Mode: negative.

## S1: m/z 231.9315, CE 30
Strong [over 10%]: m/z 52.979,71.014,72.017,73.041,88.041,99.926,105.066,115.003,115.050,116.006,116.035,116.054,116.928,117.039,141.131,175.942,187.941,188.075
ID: Reads as inorganic or metal-containing ion. A better scan would help confirm this. tR 335 s.

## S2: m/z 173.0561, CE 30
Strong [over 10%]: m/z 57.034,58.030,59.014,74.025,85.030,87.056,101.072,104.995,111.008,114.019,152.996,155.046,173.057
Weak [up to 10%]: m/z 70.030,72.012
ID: Tentative composition C6H9N2O4-. The spectrum may be mixed. tR 337 s.
Peak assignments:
m/z 57.034 C3H5O-
m/z 58.030 C2H4NO-
m/z 59.014 C2H3O2-
m/z 70.030 C3H4NO-
m/z 74.025 C2H4NO2- (loss of C4H5NO2)
m/z 85.030 C4H5O2- (loss of C2H4N2O2)
m/z 87.056 C3H7N2O- (loss of C3H2O3)
m/z 101.072 C4H9N2O- (loss of C2O3)
m/z 111.008 C5H3O3- (loss of CH6N2O)
m/z 114.019 C4H4NO3- (loss of C2H5NO)
m/z 155.046 C6H7N2O3- (loss of H2O)
m/z 173.057 C6H9N2O4- (precursor)

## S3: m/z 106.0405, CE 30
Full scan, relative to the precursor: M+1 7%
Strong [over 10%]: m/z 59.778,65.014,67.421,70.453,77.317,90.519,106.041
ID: Composition C5H4N3-; not identified further. A better scan would help confirm this. tR 338 s.

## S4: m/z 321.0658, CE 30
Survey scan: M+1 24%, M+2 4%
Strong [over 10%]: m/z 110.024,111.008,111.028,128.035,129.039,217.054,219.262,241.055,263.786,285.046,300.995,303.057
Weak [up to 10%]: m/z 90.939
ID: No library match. Formula candidates: C13H13N4O4S- (81% of fragment height). If right, neutral C13H14N4O4S, [M-H]-. Under C13H13N4O4S-: peaks explained: 303.057 C13H11N4O3S-, 285.046 C13H9N4O2S-, 129.039 C6H9OS-, 128.035 C5H6NO3-, 111.028 C6H7S-, 111.008 C5H3O3-, 110.024 C5H4NO2-. Losses from the precursor: H2O to 303.057, 2 H2O to 285.046. tR 340 s.

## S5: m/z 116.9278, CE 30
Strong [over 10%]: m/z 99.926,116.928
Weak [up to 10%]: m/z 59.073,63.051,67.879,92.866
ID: Reads as inorganic or metal-containing ion. tR 353 s.

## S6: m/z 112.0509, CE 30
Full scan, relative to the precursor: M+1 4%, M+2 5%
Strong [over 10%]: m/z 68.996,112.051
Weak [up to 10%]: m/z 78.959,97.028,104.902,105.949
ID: Tentative composition C4H6N3O-. tR 420 s.

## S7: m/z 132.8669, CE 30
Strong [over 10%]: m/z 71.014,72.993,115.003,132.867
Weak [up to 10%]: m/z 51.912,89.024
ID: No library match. Formula: undetermined. The spectrum may be mixed. tR 420 s.

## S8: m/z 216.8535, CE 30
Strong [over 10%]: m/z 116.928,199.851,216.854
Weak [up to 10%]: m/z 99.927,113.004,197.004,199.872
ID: Reads as inorganic or metal-containing ion. tR 421 s.

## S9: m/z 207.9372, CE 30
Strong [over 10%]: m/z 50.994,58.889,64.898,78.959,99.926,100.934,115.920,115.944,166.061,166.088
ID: Reads as inorganic or metal-containing ion. tR 422 s.

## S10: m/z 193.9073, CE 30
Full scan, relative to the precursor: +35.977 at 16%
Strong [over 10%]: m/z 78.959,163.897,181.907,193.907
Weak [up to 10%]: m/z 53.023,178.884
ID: Reads as inorganic or metal-containing ion. tR 422 s.

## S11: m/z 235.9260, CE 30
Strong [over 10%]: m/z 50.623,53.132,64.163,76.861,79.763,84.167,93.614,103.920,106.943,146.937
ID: Reads as inorganic or metal-containing ion. A better scan would help confirm this. tR 424 s.

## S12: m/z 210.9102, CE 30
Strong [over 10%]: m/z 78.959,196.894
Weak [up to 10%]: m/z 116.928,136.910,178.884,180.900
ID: Reads as inorganic or metal-containing ion. tR 426 s.

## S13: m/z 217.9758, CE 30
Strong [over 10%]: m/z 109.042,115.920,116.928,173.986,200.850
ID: Reads as inorganic or metal-containing ion. A better scan would help confirm this. tR 442 s.

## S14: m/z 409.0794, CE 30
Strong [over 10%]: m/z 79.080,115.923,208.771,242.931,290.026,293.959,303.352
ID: Reads as inorganic or metal-containing ion. tR 442 s.

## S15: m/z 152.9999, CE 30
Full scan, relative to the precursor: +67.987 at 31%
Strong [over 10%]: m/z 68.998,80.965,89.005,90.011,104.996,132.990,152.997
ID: Tentative composition C4H3F2O4-. tR 447 s.
Peak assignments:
m/z 89.005 C3H2FO2- (loss of CHFO2)

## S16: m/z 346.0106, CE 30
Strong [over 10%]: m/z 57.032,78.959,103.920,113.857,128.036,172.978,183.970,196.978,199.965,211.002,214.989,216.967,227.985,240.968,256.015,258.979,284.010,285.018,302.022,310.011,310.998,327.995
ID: Reads as iron adduct ion (FeC10H14N2O8-). tR 467 s.

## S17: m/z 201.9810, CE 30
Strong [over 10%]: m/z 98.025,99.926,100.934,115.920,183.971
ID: Reads as inorganic or metal-containing ion. tR 468 s.

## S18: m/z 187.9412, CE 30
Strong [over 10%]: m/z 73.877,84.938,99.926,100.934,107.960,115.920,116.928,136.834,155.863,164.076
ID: Reads as inorganic or metal-containing ion. tR 468 s.

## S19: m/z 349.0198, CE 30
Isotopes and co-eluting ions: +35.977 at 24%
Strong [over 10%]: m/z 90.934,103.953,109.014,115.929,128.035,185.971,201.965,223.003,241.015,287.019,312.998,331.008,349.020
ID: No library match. Formula: undetermined. Losses from the precursor: H2O to 331.008, 2 H2O to 312.998. tR 469 s.

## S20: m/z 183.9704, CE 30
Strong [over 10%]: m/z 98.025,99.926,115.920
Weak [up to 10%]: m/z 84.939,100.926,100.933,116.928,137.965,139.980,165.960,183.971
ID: Reads as inorganic or metal-containing ion. tR 470 s.

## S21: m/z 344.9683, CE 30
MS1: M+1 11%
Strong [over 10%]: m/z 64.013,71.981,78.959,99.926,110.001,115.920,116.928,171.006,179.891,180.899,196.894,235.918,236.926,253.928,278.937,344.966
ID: Reads as inorganic or metal-containing ion. tR 472 s.

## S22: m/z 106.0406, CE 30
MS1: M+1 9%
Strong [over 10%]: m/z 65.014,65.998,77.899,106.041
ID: Ion C5H4N3-, likely [M-H]- of C5H5N3; structure open. tR 490 s.
Peak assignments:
m/z 65.014 C3HN2- (loss of C2H3N)
m/z 106.041 C5H4N3- (precursor)

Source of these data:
Instrument: Thermo Q Exactive HF hybrid Orbitrap
Run type: pooled QC
Sample metadata: chromatography: HILIC; XBridge BEH Amide (100 x 2.1mm,2.5um); material: HEK cells
Data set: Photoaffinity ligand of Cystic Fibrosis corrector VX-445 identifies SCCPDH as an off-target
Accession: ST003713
